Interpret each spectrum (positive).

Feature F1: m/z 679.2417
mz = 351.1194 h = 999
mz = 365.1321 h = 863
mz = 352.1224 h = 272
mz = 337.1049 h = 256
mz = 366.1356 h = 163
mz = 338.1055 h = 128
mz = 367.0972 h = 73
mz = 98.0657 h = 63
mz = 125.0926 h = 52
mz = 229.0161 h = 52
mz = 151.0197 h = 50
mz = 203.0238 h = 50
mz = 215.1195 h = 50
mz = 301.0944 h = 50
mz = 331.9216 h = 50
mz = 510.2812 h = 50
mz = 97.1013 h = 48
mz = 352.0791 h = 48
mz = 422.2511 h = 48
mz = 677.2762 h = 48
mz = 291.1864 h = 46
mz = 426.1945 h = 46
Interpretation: Ion formula probably C35H35N8O5S+. RT = 5.7 min.
Fragment ions: 151.0197 = C8H7OS+ | 97.1013 = C7H13+

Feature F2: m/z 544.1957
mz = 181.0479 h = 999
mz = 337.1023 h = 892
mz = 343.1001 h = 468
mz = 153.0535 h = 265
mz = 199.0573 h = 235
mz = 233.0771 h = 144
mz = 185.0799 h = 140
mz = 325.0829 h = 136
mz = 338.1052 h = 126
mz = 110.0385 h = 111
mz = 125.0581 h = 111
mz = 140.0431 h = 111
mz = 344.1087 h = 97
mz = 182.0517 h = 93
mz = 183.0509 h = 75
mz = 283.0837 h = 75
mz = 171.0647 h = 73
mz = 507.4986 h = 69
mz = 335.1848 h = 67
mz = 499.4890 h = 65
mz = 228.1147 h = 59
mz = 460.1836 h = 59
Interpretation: Ion formula probably C24H34NO13+. A better scan would help confirm this. RT = 3.2 min.
Fragment ions: 460.1836 = C20H30NO11+ (loss of C4H4O2) | 343.1001 = C15H19O9+ | 335.1848 = C19H27O5+ | 233.0771 = C13H13O4+ | 199.0573 = C9H11O5+ | 185.0799 = C9H13O4+ | 181.0479 = C9H9O4+ | 171.0647 = C8H11O4+ | 153.0535 = C8H9O3+ | 125.0581 = C7H9O2+

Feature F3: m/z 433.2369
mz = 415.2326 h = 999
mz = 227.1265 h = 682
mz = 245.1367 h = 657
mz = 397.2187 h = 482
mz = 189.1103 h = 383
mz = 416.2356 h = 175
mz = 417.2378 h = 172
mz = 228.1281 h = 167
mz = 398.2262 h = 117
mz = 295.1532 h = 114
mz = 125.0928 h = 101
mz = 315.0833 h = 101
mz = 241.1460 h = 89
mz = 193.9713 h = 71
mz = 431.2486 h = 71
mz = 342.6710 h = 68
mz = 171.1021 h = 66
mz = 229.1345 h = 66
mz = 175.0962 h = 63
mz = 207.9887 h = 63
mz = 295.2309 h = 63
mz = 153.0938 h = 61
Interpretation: Ion formula probably C21H37O9+. RT = 4.3 min.
Fragment ions: 415.2326 = C21H35O8+ (loss of H2O) | 397.2187 = C21H33O7+ (loss of 2 H2O) | 245.1367 = C12H21O5+ | 227.1265 = C12H19O4+ | 189.1103 = C9H17O4+ | 175.0962 = C8H15O4+ | 171.1021 = C9H15O3+

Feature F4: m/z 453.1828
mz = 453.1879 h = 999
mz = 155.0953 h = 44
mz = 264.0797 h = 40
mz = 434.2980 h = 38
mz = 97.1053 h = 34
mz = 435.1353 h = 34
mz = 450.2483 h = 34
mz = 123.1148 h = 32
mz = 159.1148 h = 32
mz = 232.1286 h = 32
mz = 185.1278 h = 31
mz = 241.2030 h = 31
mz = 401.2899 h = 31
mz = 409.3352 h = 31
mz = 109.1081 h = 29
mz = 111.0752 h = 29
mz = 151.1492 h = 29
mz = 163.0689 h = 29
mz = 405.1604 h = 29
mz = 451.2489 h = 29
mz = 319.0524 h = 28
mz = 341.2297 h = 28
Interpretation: Ion formula probably C24H30NaO7+. Another ion of the same compound would help confirm this. RT = 6.0 min

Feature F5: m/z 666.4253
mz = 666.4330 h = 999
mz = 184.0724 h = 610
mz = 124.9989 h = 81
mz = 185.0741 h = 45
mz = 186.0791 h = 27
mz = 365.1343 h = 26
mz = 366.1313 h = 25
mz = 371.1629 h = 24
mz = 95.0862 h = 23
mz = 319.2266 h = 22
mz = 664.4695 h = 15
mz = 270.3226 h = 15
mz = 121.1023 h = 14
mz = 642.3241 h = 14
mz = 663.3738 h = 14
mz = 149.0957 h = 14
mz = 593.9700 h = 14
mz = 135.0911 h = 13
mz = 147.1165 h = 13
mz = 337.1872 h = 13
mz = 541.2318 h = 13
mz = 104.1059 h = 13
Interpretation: A weak lead: PC 25:1;O2, C33H64NO10P, [M+H]+. RT = 6.4 min.
Fragment ions: 666.4330 = precursor | 184.0724 = C5H15NO4P+ | 124.9989 = C2H6O4P+

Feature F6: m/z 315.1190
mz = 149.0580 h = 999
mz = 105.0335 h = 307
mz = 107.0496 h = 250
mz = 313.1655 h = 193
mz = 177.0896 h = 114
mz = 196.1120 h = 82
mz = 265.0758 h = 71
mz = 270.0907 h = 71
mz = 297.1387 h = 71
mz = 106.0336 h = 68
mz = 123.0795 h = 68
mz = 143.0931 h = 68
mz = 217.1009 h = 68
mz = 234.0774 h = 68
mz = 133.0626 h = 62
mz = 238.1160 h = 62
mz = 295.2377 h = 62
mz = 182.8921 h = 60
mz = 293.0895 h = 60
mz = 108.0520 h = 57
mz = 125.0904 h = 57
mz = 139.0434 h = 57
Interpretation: Tentatively Diethylene glycol dibenzoate, O=C(OCCOCCOC(=O)c1ccccc1)c1ccccc1 or a related isomer (C18H18O5, [M+H]+). A better scan would help confirm this. RT = 4.3 min.
Fragment ions: 217.1009 = C17H13+ (loss of CH6O5) | 177.0896 = C11H13O2+ | 149.0580 = C9H9O2+ | 133.0626 = C9H9O+ | 123.0795 = C8H11O+ | 107.0496 = C7H7O+ | 105.0335 = C7H5O+
Candidates for C18H18O5 [M+H]+, with the chance of each: Diethylene glycol dibenzoate, O=C(OCCOCCOC(=O)c1ccccc1)c1ccccc1 0.31 | other 0.69

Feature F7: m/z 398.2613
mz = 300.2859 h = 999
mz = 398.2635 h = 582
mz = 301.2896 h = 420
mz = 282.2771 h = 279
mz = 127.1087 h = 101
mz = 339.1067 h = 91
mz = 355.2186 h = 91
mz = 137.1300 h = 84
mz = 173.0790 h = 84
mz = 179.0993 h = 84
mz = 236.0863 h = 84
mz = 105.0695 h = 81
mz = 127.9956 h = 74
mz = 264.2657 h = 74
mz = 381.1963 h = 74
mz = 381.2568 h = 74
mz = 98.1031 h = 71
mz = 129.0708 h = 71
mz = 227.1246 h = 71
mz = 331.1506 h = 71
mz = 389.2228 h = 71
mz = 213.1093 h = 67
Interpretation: A weak lead: SPBP 18:0;O3, C18H40NO6P, [M+H]+. RT = 5.1 min.
Fragment ions: 398.2635 = precursor | 355.2186 = C16H36O6P+ (loss of C2H5N) | 300.2859 = C18H38NO2+ (loss of H3PO4) | 137.1300 = C10H17+ | 129.0708 = C10H9+ | 105.0695 = C8H9+

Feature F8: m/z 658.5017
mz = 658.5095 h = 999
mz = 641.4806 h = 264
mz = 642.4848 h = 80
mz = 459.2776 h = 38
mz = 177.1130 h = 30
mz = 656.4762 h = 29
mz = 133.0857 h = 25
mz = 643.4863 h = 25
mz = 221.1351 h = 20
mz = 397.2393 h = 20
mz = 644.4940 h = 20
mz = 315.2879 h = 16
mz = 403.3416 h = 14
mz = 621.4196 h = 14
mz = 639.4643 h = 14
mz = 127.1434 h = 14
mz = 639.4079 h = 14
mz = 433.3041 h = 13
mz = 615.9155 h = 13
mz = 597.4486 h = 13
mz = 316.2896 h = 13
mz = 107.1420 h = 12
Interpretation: Likely formula C33H68O11 ([M+NH4]+, ion C33H72NO11+). A better scan would help confirm this. RT = 6.6 min.
Fragment ions: 658.5095 = precursor | 641.4806 = C33H69O11+ (loss of NH3) | 597.4486 = C31H65O10+ (loss of C2H7NO) | 459.2776 = C20H43O11+ | 315.2879 = C19H39O3+ | 221.1351 = C10H21O5+ | 133.0857 = C6H13O3+
Candidates for C33H68O11 [M+NH4]+, with the chance of each: C13-Alcohol-10-ethoxylate, CCCCCCCCCCCCCOCCOCCOCCOCCOCCOCCOCCOCCOCCOCCO 0.37 | CC(C)CCCCCCCCCCOCCOCCOCCOCCOCCOCCOCCOCCOCCOCCO 0.10 | other 0.53

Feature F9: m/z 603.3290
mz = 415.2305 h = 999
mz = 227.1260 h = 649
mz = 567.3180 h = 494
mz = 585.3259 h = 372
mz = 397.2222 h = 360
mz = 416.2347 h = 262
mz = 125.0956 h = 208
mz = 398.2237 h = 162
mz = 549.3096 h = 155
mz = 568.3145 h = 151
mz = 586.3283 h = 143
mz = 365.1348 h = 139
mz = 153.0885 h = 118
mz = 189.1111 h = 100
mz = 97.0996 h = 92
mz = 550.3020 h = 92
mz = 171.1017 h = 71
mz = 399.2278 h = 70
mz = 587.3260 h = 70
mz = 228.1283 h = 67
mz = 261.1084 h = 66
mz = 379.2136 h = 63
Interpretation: Ion formula probably C30H51O12+. RT = 5.2 min.
Fragment ions: 585.3259 = C30H49O11+ (loss of H2O) | 567.3180 = C30H47O10+ (loss of 2 H2O) | 415.2305 = C21H35O8+ | 397.2222 = C21H33O7+ | 379.2136 = C21H31O6+ | 261.1084 = C15H17O4+ | 227.1260 = C12H19O4+ | 189.1111 = C9H17O4+ | 171.1017 = C9H15O3+ | 153.0885 = C9H13O2+ | 125.0956 = C8H13O+ | 97.0996 = C7H13+

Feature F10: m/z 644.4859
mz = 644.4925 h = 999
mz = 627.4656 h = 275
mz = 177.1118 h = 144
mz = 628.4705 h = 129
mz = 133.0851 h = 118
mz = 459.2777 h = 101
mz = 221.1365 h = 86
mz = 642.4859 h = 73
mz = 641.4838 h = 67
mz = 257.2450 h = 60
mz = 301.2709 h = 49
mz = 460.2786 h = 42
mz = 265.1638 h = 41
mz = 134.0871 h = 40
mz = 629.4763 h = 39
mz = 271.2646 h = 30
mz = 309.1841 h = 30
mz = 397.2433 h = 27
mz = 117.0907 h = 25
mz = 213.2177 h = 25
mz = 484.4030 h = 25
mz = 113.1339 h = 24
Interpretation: Likely formula C32H66O11 ([M+NH4]+, ion C32H70NO11+). RT = 6.6 min.
Fragment ions: 627.4656 = C32H67O11+ (loss of NH3) | 459.2777 = C20H43O11+ | 309.1841 = C21H25O2+ | 301.2709 = C18H37O3+ | 271.2646 = C17H35O2+ | 265.1638 = C12H25O6+ | 257.2450 = C16H33O2+ | 221.1365 = C10H21O5+ | 213.2177 = C14H29O+ | 177.1118 = C8H17O4+ | 133.0851 = C6H13O3+ | 117.0907 = C6H13O2+
Candidates for C32H66O11 [M+NH4]+, with the chance of each: CCCCCCCCCCCCOCCOCCOCCOCCOCCOCCOCCOCCOCCOCCO 0.30 | other 0.70

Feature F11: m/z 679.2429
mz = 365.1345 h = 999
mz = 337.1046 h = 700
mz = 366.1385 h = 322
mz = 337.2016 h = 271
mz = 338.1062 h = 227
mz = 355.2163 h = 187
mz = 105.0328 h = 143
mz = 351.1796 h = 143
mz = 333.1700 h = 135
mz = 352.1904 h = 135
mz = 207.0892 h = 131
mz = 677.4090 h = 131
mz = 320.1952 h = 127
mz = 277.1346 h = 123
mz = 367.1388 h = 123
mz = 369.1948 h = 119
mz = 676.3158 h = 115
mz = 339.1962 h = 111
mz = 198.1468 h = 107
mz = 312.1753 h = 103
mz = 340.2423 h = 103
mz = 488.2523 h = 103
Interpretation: Ion formula probably C35H35N8O5S+. A better scan would help confirm this. RT = 6.0 min.
Fragment ions: 105.0328 = C7H5O+
Candidates for C35H34N8O5S [M+H]+, with the chance of each: [C-]#[N+]C(=Cc1cc2c(s1)-c1ccc(N(C)CCOC(=O)NCc3ccc(COc4nc(N)nc5nc[nH]c45)cc3)cc1C2(C)C)C(=O)OC 0.21 | COC(=O)C(C#N)=Cc1cc2c(s1)-c1ccc(N(C)CCOC(=O)NCc3ccc(COc4nc(N)nc5nc[nH]c45)cc3)cc1C2(C)C 0.11 | other 0.68

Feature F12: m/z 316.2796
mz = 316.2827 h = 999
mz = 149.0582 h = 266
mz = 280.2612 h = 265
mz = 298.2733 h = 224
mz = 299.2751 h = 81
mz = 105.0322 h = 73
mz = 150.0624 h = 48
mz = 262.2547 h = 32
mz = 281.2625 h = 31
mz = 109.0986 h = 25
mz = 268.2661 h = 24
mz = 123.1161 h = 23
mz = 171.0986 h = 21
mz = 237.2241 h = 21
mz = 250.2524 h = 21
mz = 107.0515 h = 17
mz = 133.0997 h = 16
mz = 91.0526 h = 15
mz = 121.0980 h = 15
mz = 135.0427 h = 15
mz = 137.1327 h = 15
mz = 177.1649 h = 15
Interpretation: Ion formula probably C18H38NO3+. RT = 4.9 min

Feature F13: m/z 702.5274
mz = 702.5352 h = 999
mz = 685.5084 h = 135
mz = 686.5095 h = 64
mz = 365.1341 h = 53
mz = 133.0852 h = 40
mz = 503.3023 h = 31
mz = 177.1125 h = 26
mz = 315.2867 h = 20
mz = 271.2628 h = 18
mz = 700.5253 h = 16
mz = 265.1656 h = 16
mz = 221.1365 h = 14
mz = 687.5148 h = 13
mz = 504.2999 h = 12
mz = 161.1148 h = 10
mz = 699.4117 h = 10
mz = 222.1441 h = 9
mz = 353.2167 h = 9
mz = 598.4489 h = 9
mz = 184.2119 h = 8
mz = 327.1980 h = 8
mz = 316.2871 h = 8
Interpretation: Ion formula probably C35H76NO12+. A better scan would help confirm this. RT = 6.6 min.
Fragment ions: 702.5352 = precursor | 685.5084 = C35H73O12+ (loss of NH3) | 598.4489 = C30H64NO10+ | 504.2999 = C21H46NO12+ | 503.3023 = C22H47O12+ | 353.2167 = C16H33O8+ | 327.1980 = C14H31O8+ | 315.2867 = C19H39O3+ | 271.2628 = C17H35O2+ | 221.1365 = C10H21O5+ | 177.1125 = C8H17O4+ | 161.1148 = C8H17O3+ | 133.0852 = C6H13O3+
Candidates for C35H72O12 [M+NH4]+, with the chance of each: CCCCCCCCCCCCCOCCOCCOCCOCCOCCOCCOCCOCCOCCOCCOCCO 0.19 | CC(C)CCCCCCCCCCOCCOCCOCCOCCOCCOCCOCCOCCOCCOCCOCCO 0.04 | other 0.77

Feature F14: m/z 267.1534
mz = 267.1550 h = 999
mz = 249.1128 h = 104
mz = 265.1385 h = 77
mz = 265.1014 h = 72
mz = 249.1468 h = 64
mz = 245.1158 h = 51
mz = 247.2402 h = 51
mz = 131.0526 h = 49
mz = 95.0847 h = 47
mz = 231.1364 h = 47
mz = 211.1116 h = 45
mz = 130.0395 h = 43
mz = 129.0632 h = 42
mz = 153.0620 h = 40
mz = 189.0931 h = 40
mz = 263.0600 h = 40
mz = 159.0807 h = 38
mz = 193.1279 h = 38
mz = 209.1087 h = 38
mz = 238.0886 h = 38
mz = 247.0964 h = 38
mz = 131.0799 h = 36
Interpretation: Ion formula probably C13H24NaO4+. A better scan would help confirm this. RT = 2.7 min

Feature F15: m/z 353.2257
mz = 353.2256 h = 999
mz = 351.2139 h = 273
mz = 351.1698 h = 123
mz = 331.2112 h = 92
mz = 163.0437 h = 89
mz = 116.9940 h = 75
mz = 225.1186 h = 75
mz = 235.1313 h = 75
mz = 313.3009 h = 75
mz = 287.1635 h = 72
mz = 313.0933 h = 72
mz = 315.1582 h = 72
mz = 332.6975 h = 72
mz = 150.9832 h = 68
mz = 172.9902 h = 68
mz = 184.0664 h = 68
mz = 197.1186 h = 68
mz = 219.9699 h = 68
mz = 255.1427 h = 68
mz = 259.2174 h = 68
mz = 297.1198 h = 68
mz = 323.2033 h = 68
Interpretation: Ion formula probably C18H34NaO5+. Another ion of the same compound would help confirm this. RT = 4.1 min

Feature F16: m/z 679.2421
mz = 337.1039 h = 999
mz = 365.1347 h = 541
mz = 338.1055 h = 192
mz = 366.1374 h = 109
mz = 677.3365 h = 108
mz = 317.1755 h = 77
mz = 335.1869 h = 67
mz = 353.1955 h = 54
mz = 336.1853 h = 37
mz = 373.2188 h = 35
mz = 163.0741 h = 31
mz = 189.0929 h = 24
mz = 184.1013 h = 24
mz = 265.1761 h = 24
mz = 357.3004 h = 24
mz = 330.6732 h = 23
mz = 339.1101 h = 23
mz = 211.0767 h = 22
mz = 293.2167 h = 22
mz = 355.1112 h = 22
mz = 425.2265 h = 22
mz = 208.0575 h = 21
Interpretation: Ion formula probably C35H35N8O5S+. A better scan would help confirm this. RT = 5.9 min.
Candidates for C35H34N8O5S [M+H]+, with the chance of each: [C-]#[N+]C(=Cc1cc2c(s1)-c1ccc(N(C)CCOC(=O)NCc3ccc(COc4nc(N)nc5nc[nH]c45)cc3)cc1C2(C)C)C(=O)OC 0.21 | COC(=O)C(C#N)=Cc1cc2c(s1)-c1ccc(N(C)CCOC(=O)NCc3ccc(COc4nc(N)nc5nc[nH]c45)cc3)cc1C2(C)C 0.11 | other 0.68

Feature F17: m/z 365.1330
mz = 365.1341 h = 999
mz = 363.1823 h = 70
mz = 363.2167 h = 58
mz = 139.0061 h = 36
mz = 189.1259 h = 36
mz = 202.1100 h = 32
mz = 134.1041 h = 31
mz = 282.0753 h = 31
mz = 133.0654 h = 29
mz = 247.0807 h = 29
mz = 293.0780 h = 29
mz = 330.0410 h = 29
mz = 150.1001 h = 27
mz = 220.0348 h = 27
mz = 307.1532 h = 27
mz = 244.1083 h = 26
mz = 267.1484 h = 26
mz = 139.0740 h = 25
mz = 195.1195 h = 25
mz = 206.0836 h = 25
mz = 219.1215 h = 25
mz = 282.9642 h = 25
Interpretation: Ion formula probably C29H17+. May be an in-source fragment. RT = 3.5 min

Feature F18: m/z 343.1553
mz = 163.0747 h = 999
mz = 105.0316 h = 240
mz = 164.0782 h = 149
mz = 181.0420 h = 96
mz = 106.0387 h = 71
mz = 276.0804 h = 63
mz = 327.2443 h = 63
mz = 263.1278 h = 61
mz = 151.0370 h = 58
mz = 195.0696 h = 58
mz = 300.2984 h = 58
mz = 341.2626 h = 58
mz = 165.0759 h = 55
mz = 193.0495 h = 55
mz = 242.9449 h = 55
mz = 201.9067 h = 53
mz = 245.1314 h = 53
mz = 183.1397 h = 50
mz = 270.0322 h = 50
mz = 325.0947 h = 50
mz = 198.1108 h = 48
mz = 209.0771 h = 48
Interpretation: [M+H]+ of C20H22O5; probably Di(propylene glycol) dibenzoate, CC(COCC(C)OC(=O)c1ccccc1)OC(=O)c1ccccc1 or a near isomer. RT = 2.4 min.
Fragment ions: 263.1278 = C15H19O4+ (loss of C5H4O) | 245.1314 = C19H17+ (loss of CH6O5) | 193.0495 = C10H9O4+ | 165.0759 = C6H13O5+ | 163.0747 = C10H11O2+ | 151.0370 = C8H7O3+ | 105.0316 = C7H5O+
Candidates for C20H22O5 [M+H]+, with the chance of each: Di(propylene glycol) dibenzoate, CC(COCC(C)OC(=O)c1ccccc1)OC(=O)c1ccccc1 0.28 | 2-(2-benzoyloxypropoxy)propyl benzoate, CC(COC(=O)c1ccccc1)OCC(C)OC(=O)c1ccccc1 0.11 | 3-(3-benzoyloxypropoxy)propyl benzoate, O=C(OCCCOCCCOC(=O)c1ccccc1)c1ccccc1 0.10 | 2-(1-benzoyloxypropan-2-yloxy)propyl benzoate, CC(COC(=O)c1ccccc1)OC(C)COC(=O)c1ccccc1 0.09 | other 0.42

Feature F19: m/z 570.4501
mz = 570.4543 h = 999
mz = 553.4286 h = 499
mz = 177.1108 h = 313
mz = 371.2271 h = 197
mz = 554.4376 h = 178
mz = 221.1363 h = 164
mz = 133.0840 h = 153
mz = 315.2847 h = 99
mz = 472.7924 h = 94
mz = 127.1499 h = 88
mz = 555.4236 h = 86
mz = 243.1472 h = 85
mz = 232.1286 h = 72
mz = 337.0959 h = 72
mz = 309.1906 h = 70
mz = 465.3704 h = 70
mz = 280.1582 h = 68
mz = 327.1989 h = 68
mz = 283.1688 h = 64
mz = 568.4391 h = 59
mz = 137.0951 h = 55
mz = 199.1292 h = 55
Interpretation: Ion formula probably C36H60NO4+. RT = 6.6 min.
Fragment ions: 570.4543 = precursor | 553.4286 = C36H57O4+ (loss of NH3) | 465.3704 = C32H49O2+ | 315.2847 = C19H39O3+ | 283.1688 = C19H23O2+ | 137.0951 = C9H13O+

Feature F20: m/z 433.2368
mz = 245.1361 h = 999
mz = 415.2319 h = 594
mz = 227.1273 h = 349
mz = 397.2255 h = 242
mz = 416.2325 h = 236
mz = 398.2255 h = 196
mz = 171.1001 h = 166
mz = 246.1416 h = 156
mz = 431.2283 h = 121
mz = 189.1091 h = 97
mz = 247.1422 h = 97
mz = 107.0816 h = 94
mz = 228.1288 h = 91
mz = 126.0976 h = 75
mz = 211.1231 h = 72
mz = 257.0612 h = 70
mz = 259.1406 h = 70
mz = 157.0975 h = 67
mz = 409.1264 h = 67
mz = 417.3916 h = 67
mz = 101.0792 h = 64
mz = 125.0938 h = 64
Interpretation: Ion formula probably C21H37O9+. RT = 4.2 min.
Fragment ions: 415.2319 = C21H35O8+ (loss of H2O) | 245.1361 = C12H21O5+ | 227.1273 = C12H19O4+ | 189.1091 = C9H17O4+ | 171.1001 = C9H15O3+ | 125.0938 = C8H13O+

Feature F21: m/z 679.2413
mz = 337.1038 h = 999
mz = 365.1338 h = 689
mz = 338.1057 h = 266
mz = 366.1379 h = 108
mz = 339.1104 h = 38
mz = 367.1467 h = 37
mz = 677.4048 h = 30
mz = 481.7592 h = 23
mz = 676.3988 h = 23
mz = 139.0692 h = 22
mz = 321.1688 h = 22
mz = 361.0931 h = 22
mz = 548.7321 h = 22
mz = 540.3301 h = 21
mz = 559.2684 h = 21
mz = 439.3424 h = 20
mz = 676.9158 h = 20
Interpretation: Ion formula probably C35H35N8O5S+. A better scan would help confirm this. RT = 5.9 min.
Candidates for C35H34N8O5S [M+H]+, with the chance of each: [C-]#[N+]C(=Cc1cc2c(s1)-c1ccc(N(C)CCOC(=O)NCc3ccc(COc4nc(N)nc5nc[nH]c45)cc3)cc1C2(C)C)C(=O)OC 0.21 | COC(=O)C(C#N)=Cc1cc2c(s1)-c1ccc(N(C)CCOC(=O)NCc3ccc(COc4nc(N)nc5nc[nH]c45)cc3)cc1C2(C)C 0.11 | other 0.68

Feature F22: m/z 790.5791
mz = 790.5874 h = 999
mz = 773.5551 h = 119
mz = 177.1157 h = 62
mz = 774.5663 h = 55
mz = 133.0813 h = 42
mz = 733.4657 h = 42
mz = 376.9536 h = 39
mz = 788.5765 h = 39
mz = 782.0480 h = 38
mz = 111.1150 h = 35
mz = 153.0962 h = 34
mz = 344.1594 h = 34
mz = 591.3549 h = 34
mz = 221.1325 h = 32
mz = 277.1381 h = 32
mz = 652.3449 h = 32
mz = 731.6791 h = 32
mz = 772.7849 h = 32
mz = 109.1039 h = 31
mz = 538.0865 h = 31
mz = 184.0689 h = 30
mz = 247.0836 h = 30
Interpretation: Ion formula probably C39H84NO14+. A better scan would help confirm this. RT = 6.5 min

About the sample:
Sample origin: Homo sapiens
Mass spectrometer: maXis
Run details: material: skin swab
Title: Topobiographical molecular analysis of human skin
